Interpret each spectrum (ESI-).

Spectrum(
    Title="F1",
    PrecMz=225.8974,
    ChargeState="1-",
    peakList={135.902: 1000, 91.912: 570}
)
Reads as inorganic or metal-containing ion. Retention 7.5 min. Energy setting: 20.

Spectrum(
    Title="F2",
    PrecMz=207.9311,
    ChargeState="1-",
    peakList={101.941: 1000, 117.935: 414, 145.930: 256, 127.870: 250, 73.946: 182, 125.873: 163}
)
Reads as inorganic or metal-containing ion. Retention 7.5 min. Energy setting: 20.

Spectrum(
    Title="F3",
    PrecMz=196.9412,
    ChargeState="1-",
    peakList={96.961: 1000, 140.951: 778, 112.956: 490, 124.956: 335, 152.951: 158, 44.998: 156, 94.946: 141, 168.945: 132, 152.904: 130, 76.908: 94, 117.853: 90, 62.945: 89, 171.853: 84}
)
Reads as inorganic or metal-containing ion. Retention 7.5 min. Energy setting: 20.

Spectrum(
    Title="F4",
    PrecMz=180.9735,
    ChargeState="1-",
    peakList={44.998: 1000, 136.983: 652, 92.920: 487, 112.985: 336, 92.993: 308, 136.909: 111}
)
Reads as inorganic or metal-containing ion. Retention 7.5 min. Energy setting: 20.

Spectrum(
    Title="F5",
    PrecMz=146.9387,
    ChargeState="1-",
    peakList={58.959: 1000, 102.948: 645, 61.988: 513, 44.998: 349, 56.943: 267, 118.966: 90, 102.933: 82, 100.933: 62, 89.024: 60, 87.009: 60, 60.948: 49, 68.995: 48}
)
Mass differences fit CO2 to 102.948. Retention 7.5 min. Energy setting: 20.

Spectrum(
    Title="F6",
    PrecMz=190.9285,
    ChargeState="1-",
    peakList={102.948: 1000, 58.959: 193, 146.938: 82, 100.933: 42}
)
Reads as inorganic or metal-containing ion. Retention 7.5 min. Energy setting: 20.

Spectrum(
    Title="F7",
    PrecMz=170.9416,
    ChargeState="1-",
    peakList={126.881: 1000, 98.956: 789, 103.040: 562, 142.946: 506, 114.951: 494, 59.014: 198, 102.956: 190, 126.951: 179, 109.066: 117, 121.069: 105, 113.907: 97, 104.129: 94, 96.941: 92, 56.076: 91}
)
Reads as inorganic or metal-containing ion. Retention 7.5 min. Energy setting: 20.

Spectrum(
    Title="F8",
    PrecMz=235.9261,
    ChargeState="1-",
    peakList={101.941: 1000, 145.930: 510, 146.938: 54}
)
Reads as inorganic or metal-containing ion. Retention 7.6 min. Energy setting: 20.

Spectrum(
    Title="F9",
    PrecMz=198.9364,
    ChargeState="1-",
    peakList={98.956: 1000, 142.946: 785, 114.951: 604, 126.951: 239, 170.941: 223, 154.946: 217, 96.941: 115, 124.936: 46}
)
Reads as inorganic or metal-containing ion. Retention 7.6 min. Energy setting: 20.

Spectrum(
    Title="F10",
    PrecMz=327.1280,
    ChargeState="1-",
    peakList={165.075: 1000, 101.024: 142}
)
Mass differences fit C6H10O5 to 165.075. Retention 7.6 min. Energy setting: 20.

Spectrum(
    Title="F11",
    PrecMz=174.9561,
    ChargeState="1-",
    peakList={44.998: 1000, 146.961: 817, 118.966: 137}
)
Reads as inorganic or metal-containing ion. Retention 7.6 min. Energy setting: 20.

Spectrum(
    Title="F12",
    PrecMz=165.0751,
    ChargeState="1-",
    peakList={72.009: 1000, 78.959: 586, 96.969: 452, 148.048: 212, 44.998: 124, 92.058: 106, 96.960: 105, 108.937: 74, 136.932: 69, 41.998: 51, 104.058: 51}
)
Mass differences fit NH3 to 148.048. Retention 7.6 min. Energy setting: 35.

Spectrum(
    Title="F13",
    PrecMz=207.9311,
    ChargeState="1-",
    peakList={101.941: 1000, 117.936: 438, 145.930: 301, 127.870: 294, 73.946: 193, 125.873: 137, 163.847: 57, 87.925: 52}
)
Reads as inorganic or metal-containing ion. Retention 7.6 min. Energy setting: 20.

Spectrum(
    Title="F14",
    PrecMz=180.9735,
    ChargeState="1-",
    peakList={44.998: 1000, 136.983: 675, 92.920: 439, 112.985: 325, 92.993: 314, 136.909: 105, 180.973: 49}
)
Reads as inorganic or metal-containing ion. Retention 7.6 min. Energy setting: 20.

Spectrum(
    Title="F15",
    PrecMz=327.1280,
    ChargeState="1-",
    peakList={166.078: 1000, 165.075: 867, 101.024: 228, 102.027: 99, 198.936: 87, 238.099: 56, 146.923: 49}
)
Mass differences fit C6H10O5 to 165.075. Retention 7.6 min. Energy setting: 20.

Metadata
Species: Homo sapiens
Acquired on: Thermo Orbitrap Fusion Lumos Tribrid
Preparation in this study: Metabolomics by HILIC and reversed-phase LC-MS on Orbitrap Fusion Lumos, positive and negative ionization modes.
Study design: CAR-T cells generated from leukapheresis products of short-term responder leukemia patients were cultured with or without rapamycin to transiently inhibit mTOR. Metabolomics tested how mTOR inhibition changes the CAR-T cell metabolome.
Treatment: rapamycin (mTOR inhibitor)
Material: CAR-T cells
Method: reversed-phase negative mode
Health: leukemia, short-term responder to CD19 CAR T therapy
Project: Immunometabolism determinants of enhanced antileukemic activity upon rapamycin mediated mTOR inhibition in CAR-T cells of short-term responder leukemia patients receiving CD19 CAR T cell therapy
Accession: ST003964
